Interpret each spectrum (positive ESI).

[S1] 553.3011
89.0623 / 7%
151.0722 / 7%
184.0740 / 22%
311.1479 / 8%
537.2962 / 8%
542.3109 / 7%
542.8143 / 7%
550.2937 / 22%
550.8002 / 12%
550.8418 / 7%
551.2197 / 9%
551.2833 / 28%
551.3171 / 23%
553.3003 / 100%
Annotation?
No annotation. It comes off at 194 s.

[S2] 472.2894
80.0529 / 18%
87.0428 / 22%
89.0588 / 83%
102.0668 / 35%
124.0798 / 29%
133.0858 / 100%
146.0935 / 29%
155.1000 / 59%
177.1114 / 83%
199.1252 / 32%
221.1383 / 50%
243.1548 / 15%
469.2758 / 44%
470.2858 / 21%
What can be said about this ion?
Best ion formula, uncertain: C24H42NO8+. A better scan would help confirm this. Confidence 0.77. It comes off at 194 s.
Assigned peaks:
- m/z 87.0428 C4H7O2+
- m/z 89.0588 C4H9O2+
- m/z 133.0858 C6H13O3+
- m/z 177.1114 C8H17O4+
- m/z 221.1383 C10H21O5+

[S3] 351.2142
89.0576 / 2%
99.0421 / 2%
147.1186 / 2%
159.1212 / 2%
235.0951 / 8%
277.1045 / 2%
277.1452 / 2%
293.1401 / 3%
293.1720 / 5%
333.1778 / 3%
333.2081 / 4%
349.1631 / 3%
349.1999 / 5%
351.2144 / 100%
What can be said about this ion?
Best ion formula, uncertain: C18H32NaO5+. The call may need more than this one scan. It comes off at 194 s.

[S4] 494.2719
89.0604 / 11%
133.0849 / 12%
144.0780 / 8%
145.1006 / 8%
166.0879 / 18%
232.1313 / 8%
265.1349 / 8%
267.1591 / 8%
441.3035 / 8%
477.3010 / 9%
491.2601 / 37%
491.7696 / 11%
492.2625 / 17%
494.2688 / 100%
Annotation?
Best ion formula, uncertain: C24H41NNaO8+. This ion alone may not settle the call. It comes off at 195 s.

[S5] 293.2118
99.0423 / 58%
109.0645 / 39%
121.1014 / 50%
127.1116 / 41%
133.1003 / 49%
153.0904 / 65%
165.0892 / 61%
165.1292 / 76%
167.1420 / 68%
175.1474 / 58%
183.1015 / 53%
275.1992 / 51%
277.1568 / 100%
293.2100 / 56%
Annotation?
Best ion formula, uncertain: C18H29O3+. Much of the strong signal is not assigned to this ion. It comes off at 195 s.

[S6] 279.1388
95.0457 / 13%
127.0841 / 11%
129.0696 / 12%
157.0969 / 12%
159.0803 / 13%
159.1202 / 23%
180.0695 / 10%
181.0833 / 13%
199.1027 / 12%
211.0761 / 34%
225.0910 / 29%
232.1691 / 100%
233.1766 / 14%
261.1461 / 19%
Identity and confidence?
Best ion formula, uncertain: C19H19O2+. A better scan would help confirm this. It comes off at 196 s.

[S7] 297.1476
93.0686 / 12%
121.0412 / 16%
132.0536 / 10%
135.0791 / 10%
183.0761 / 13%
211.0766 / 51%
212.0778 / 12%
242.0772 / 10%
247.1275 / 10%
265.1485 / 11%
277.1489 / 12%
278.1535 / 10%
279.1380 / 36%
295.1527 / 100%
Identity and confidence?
Best ion formula, uncertain: C19H21O3+. A better scan would help confirm this. Much of the strong signal is not assigned to this ion. It comes off at 196 s.

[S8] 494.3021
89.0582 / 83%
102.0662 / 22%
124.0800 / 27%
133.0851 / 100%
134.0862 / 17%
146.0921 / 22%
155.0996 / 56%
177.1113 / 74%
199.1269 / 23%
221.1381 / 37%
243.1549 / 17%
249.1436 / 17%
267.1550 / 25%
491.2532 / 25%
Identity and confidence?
Small ions: 146.0921 C5H12N3O2+. It comes off at 197 s.

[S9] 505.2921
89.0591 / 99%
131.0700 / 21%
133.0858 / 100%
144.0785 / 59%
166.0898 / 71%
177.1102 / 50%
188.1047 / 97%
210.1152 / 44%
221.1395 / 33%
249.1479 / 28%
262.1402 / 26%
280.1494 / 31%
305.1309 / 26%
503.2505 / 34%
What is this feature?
Small ions: 133.0858 C6H13O3+, 131.0700 C6H11O3+, 89.0591 C4H9O2+. Often a marker: 133.0858 (polyethylene glycol unit), 89.0591 (polyethylene glycol unit); isomers are possible. It comes off at 197 s.

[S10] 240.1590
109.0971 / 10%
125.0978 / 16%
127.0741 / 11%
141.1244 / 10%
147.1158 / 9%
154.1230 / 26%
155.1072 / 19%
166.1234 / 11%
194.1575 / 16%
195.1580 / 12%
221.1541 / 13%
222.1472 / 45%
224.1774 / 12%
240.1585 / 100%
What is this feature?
Likely formula C13H21NO3 ([M+H]+, ion C13H22NO3+). It comes off at 198 s.

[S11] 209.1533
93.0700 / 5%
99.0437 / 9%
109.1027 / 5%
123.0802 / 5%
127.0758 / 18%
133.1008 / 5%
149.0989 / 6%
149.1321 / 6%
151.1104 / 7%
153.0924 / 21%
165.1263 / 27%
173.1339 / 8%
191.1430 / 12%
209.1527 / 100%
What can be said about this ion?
Likely formula C13H20O2 ([M+H]+, ion C13H21O2+). Confidence 0.80. It comes off at 199 s.
Assigned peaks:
- m/z 93.0700 C7H9+
- m/z 99.0437 C5H7O2+
- m/z 123.0802 C8H11O+ (loss of C5H10O)
- m/z 127.0758 C7H11O2+ (loss of C6H10)
- m/z 133.1008 C10H13+ (loss of C3H8O2)
- m/z 149.1321 C11H17+ (loss of C2H4O2)
- m/z 151.1104 C10H15O+ (loss of C3H6O)
- m/z 165.1263 C11H17O+ (loss of C2H4O)
- m/z 191.1430 C13H19O+ (loss of H2O)
- m/z 209.1527 C13H21O2+ precursor

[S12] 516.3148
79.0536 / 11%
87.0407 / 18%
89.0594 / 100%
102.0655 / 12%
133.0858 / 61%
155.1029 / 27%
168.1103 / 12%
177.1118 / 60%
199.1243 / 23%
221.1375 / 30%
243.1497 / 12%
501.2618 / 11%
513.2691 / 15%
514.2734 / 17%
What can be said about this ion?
Best ion formula, uncertain: C26H46NO9+. A better scan would help confirm this. Confidence 0.78. It comes off at 200 s.
Assigned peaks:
- m/z 79.0536 C6H7+
- m/z 89.0594 C4H9O2+
- m/z 133.0858 C6H13O3+
- m/z 177.1118 C8H17O4+
- m/z 221.1375 C10H21O5+

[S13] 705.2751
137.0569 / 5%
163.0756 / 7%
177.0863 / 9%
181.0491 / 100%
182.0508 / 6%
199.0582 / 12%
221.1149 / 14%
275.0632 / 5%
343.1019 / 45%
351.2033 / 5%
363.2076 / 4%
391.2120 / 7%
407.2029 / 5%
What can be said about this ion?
Best ion formula, uncertain: C35H45O15+. A better scan would help confirm this. Confidence 0.78. It comes off at 201 s.
Assigned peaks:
- m/z 163.0756 C10H11O2+
- m/z 181.0491 C9H9O4+
- m/z 343.1019 C15H19O9+
- m/z 391.2120 C22H31O6+

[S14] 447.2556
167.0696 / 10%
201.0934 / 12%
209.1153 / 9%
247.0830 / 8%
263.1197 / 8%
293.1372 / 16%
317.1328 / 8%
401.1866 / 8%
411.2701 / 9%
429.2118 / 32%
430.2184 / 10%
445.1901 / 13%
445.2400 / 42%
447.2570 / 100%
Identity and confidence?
Unknown. It comes off at 202 s.

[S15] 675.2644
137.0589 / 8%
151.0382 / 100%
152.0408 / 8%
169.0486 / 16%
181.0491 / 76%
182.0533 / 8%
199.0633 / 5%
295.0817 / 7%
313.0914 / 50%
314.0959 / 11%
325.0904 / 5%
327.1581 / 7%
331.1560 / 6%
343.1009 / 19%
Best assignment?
[M+H]+ of C34H42O14; a weak lead is COc1cc(CC(CO)C(CO)Cc2ccc(OC3OC(COC(=O)c4ccc(O)c(OC)c4)C(O)C(O)C3O)c(OC)c2)ccc1O or something close to it. Class: Lignan glycosides. Confidence 0.58. It comes off at 202 s.
Chance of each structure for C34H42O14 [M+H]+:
- 0.58 COc1cc(CC(CO)C(CO)Cc2ccc(OC3OC(COC(=O)c4ccc(O)c(OC)c4)C(O)C(O)C3O)c(OC)c2)ccc1O
- 0.42 something else
Assigned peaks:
- m/z 137.0589 C8H9O2+
- m/z 151.0382 C8H7O3+
- m/z 169.0486 C8H9O4+
- m/z 181.0491 C9H9O4+
- m/z 295.0817 C14H15O7+
- m/z 313.0914 C14H17O8+
- m/z 325.0904 C15H17O8+
- m/z 327.1581 C20H23O4+
- m/z 343.1009 C15H19O9+

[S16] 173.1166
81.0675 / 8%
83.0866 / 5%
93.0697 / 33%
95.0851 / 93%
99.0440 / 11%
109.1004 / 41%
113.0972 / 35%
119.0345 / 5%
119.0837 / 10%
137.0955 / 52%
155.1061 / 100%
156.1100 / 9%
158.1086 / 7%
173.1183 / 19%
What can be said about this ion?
Likely formula C9H16O3 ([M+H]+, ion C9H17O3+). Confidence 0.90. It comes off at 202 s.
Assigned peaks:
- m/z 93.0697 C7H9+ (loss of C2H8O3)
- m/z 95.0851 C7H11+ (loss of C2H6O3)
- m/z 99.0440 C5H7O2+ (loss of C4H10O)
- m/z 109.1004 C8H13+ (loss of CH2O2 + H2O)
- m/z 137.0955 C9H13O+ (loss of 2 H2O)
- m/z 155.1061 C9H15O2+ (loss of H2O)
- m/z 173.1183 C9H17O3+ precursor

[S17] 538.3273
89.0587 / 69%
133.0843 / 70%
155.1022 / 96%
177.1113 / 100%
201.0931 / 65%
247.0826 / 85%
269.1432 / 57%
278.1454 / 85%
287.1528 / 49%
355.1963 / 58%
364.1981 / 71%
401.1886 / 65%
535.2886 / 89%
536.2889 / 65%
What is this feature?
Small ions: 89.0587 C4H9O2+. Often a marker: 89.0587 (polyethylene glycol unit); isomers are possible. It comes off at 202 s.

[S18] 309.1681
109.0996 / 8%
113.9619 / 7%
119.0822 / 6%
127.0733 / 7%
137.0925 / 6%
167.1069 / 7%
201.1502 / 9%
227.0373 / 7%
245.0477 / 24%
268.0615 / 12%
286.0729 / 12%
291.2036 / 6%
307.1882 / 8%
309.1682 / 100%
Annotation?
Best ion formula, uncertain: C17H25O5+. Possibly formed in the source. It comes off at 203 s.

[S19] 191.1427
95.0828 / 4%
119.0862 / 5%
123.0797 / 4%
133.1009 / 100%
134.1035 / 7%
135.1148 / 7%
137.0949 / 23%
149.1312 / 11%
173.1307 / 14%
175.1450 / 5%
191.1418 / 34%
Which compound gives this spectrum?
Ion formula C13H19O+; adduct and structure open. A better scan would help confirm this. Confidence 0.98. It comes off at 204 s.
Assigned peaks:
- m/z 123.0797 C8H11O+ (loss of C5H8)
- m/z 133.1009 C10H13+ (loss of C3H6O)
- m/z 137.0949 C9H13O+ (loss of C4H6)
- m/z 149.1312 C11H17+ (loss of C2H2O)
- m/z 191.1418 C13H19O+ precursor

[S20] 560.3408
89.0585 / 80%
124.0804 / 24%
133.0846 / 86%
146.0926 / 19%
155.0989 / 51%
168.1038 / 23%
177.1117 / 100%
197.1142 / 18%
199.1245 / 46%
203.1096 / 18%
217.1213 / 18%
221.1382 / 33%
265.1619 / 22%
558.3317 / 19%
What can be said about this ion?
Best ion formula, uncertain: C28H50NO10+. A better scan would help confirm this. Confidence 0.84. It comes off at 204 s.
Assigned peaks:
- m/z 89.0585 C4H9O2+
- m/z 133.0846 C6H13O3+
- m/z 177.1117 C8H17O4+
- m/z 217.1213 C14H17O2+
- m/z 221.1382 C10H21O5+

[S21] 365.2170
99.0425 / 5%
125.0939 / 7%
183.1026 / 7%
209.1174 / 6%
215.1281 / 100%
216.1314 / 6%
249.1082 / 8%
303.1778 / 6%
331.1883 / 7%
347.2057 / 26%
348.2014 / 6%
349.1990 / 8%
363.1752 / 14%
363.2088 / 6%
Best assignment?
Likely formula C17H32O8 ([M+H]+, ion C17H33O8+). A better scan would help confirm this. Confidence 0.92. It comes off at 206 s.
Chance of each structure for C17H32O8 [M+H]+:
- 0.18 O=C(O)CCCCCCCC(=O)OCCOCCOCCOCCO (in silico)
- 0.03 bis[2-(2-hydroxyethoxy)ethyl] nonanedioate, O=C(CCCCCCCC(=O)OCCOCCO)OCCOCCO
- 0.79 something else
Assigned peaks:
- m/z 215.1281 C11H19O4+
- m/z 347.2057 C17H31O7+ (loss of H2O)

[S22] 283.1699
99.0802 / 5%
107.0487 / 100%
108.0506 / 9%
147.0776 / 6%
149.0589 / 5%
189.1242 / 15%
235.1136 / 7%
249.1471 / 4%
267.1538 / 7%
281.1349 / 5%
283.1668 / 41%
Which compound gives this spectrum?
Likely formula C19H22O2 ([M+H]+, ion C19H23O2+). Confidence 0.78. It comes off at 207 s.
Assigned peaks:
- m/z 99.0802 C6H11O+
- m/z 107.0487 C7H7O+
- m/z 149.0589 C9H9O2+
- m/z 283.1668 C19H23O2+ precursor

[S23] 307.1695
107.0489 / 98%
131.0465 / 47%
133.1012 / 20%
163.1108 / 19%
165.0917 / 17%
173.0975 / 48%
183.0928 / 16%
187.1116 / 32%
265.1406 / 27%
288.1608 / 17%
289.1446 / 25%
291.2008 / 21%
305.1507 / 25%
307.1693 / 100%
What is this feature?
Ion formula C21H23O2+; adduct and structure open. A better scan would help confirm this. It comes off at 207 s.

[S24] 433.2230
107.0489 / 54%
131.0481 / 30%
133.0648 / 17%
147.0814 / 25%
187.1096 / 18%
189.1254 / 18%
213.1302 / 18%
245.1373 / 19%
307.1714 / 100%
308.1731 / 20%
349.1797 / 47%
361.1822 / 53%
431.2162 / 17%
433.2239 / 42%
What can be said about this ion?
Best ion formula, uncertain: C24H33O7+. A better scan would help confirm this. It comes off at 207 s.

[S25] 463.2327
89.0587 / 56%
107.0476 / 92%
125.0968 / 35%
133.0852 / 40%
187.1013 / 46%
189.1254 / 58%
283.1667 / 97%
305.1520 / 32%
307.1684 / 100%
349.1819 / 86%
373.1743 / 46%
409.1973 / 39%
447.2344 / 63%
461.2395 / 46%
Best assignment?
Ion formula C25H35O8+; adduct and structure open. A better scan would help confirm this. It comes off at 208 s.

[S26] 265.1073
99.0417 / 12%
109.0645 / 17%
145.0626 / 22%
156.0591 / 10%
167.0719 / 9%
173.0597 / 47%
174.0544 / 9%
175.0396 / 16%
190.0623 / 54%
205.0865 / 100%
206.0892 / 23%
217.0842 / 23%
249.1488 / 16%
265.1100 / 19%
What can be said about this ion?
Best ion formula, uncertain: C14H17O5+. It comes off at 208 s.

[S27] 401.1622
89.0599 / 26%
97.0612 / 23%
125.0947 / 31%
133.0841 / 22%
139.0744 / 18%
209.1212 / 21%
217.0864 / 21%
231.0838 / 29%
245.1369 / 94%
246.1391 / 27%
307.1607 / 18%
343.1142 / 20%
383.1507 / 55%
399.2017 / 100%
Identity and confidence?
Losses from the precursor: H2O to 383.1507. Small ions: 89.0599 C4H9O2+. Often a marker: 89.0599 (polyethylene glycol unit); isomers are possible. It comes off at 208 s.

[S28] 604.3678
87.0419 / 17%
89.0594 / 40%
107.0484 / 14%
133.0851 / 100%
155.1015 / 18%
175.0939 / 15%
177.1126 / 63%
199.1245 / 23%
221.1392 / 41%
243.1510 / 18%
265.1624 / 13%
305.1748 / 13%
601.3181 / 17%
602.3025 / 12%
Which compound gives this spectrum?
Ion formula C30H54NO11+; adduct and structure open. A better scan would help confirm this. It comes off at 208 s.

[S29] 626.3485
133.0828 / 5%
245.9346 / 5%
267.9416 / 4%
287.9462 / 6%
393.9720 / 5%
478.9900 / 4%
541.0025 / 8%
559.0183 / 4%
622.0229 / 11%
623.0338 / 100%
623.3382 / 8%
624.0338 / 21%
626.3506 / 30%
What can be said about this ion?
Best ion formula, uncertain: C30H53NNaO11+. This ion alone may not settle the call. Much of the strong signal is not assigned to this ion. It comes off at 209 s.
